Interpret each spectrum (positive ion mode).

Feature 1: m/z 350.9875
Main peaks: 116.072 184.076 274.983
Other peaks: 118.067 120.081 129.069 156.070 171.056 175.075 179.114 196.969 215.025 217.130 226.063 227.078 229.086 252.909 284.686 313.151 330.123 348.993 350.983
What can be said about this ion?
Small ions: 129.069 C10H9+, 120.081 C8H10N+. Eluted at 3.7 min.

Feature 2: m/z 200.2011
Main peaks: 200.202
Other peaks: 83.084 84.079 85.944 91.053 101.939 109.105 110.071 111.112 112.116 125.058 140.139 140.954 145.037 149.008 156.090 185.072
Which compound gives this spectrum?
Tentative composition C12H26NO+. Eluted at 5.5 min.

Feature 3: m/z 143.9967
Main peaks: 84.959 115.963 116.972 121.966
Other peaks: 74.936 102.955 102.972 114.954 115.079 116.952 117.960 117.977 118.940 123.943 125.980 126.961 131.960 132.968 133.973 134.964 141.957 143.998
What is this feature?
Reads as inorganic or metal-containing ion. Confidence 0.80. Eluted at 10.1 min.

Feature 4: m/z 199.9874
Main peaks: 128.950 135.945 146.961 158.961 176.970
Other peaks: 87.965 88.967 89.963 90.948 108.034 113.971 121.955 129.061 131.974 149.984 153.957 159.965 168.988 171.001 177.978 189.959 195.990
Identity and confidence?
Reads as inorganic or metal-containing ion. Confidence 0.80. Eluted at 10.2 min.

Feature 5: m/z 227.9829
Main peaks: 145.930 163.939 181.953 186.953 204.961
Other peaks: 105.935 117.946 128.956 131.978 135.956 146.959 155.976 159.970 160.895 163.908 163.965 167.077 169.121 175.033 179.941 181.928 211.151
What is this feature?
Reads as inorganic or metal-containing ion. Confidence 0.65. Eluted at 12.9 min.

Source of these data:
Source: Enterococcus faecium
Acquired on: maXis 4G
Extract: solid-phase extraction, methanol eluate
Medium: tryptic soy broth
Material: culture supernatant
Data set: AMG Bloom Attack
